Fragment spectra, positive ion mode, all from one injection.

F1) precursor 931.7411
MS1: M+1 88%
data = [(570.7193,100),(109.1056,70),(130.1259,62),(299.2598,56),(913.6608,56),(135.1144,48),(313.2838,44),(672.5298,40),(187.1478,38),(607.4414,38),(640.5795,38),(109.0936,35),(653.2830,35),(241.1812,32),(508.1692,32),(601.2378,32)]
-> Ion formula probably C52H104N2O9P+. Eluted at 7.2 min. Collision energy 20.

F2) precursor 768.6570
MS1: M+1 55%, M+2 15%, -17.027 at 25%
data = [(151.0751,100,"C9H11O2+"),(191.1076,81,"C12H15O2+"),(219.1393,38,"C14H19O2+"),(219.1267,36,"C13H17NO2+•"),(205.1271,29),(149.1308,25),(177.1543,21),(109.1044,18),(752.6435,15,"C53H84O2+•"),(135.0832,15),(163.0651,13),(203.1774,13),(383.2911,12),(163.1528,12),(121.1006,11),(189.1646,11,"C14H21+"),(751.5952,11),(192.1123,10),(135.1229,10),(231.1932,10),(178.1677,10),(137.1329,10,"C10H17+"),(161.1380,9),(123.1201,9),(107.0868,8),(135.1131,8),(259.2373,8),(138.1323,8),(164.1543,7),(175.1464,7),(192.1894,7),(244.2025,6),(132.0850,6),(465.3953,6),(477.4378,6),(191.1754,6)]
-> Ion formula C53H86NO2+; adduct and structure open. Likely class: Prenol lipids. This scan alone may not settle the call. Eluted at 7.2 min. Collision energy 20.

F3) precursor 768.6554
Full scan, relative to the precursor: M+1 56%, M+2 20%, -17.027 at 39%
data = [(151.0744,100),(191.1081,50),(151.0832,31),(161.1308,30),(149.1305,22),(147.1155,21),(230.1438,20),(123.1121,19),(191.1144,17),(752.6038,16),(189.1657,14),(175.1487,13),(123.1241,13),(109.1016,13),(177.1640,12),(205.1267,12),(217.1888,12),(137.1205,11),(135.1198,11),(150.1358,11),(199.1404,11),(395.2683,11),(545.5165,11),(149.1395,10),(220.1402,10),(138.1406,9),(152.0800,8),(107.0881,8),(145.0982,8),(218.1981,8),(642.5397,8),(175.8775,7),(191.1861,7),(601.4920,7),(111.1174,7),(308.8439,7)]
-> Ion formula probably C53H86NO2+. This scan alone may not settle the call. Much of the strong signal is not assigned to this ion. Eluted at 7.2 min. Collision energy 20.

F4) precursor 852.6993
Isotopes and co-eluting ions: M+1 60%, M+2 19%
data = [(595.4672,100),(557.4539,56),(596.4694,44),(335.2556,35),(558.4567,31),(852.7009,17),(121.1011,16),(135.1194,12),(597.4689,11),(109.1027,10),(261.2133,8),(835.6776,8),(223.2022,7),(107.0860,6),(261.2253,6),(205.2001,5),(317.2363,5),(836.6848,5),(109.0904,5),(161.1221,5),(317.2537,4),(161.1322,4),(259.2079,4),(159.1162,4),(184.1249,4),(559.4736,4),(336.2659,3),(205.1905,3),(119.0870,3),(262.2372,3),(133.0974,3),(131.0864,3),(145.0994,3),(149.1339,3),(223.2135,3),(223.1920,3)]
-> Ion formula probably C54H94NO6+. This scan alone may not settle the call. Eluted at 7.2 min. Collision energy 20.

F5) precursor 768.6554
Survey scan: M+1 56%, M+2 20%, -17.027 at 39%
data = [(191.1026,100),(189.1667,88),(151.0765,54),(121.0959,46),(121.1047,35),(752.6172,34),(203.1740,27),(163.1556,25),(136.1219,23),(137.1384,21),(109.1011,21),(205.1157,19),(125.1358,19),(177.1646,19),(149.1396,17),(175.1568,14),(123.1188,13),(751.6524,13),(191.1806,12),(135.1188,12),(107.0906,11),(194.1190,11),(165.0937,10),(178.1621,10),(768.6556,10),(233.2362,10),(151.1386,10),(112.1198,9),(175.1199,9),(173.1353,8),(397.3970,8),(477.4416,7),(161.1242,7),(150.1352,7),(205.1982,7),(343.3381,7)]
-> Ion formula probably C53H86NO2+. This scan alone may not settle the call. Much of the strong signal is not assigned to this ion. Eluted at 7.2 min. Collision energy 20.

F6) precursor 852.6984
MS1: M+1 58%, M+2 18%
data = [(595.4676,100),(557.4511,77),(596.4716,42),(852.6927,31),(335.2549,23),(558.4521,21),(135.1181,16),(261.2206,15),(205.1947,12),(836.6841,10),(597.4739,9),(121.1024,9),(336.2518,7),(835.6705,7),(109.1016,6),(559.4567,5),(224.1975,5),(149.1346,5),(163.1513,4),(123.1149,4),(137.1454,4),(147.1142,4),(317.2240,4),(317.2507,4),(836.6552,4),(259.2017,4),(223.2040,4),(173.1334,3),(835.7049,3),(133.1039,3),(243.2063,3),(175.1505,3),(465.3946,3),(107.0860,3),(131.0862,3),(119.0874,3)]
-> Ion formula C54H94NO6+; adduct and structure open. Eluted at 7.2 min. Collision energy 20.

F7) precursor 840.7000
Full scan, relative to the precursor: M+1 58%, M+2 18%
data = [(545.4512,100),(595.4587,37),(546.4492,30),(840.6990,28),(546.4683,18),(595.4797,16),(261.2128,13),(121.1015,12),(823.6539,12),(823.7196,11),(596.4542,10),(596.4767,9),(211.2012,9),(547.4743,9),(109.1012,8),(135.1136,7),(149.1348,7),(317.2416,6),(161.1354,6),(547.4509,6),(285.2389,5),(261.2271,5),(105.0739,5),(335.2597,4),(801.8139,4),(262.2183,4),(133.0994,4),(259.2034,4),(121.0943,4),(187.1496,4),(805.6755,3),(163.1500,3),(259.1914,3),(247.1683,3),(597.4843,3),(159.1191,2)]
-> Ion formula C53H94NO6+; adduct and structure open. This scan alone may not settle the call. Eluted at 7.3 min. Collision energy 20.

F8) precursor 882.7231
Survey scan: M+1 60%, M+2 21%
data = [(197.0799,100,"C10H13O4+"),(107.0869,10),(198.0841,10),(121.1003,4),(237.1187,4),(151.1463,4),(123.1182,3),(109.0986,3),(177.1713,3),(231.0931,3),(137.0637,3),(163.1531,3),(681.6061,3),(199.0865,2),(272.2347,2),(382.2474,2),(175.1519,2),(523.2210,2),(135.1133,2),(147.1185,2)]
-> [M+NH4]+ of C59H92O4; best candidate, uncertain: Ubiquinol, COc1c(O)c(C)c(CC=C(C)CCC=C(C)CCC=C(C)CCC=C(C)CCC=C(C)CCC=C(C)CCC=C(C)CCC=C(C)CCC=C(C)CCC=C(C)C)c(O)c1OC. Eluted at 7.3 min. Collision energy 20.
Ranked candidates for C59H92O4 [M+NH4]+: Ubiquinol, COc1c(O)c(C)c(CC=C(C)CCC=C(C)CCC=C(C)CCC=C(C)CCC=C(C)CCC=C(C)CCC=C(C)CCC=C(C)CCC=C(C)CCC=C(C)C)c(O)c1OC, p=69% | not listed, p=31%

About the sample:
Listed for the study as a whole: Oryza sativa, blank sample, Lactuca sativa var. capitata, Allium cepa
MS platform: Waters Xevo G2 Q-Tof
Sample: organism: Laurus nobilis; tissue: leaf
Project: Food lipidomics for 155 agricultural plant products
Repository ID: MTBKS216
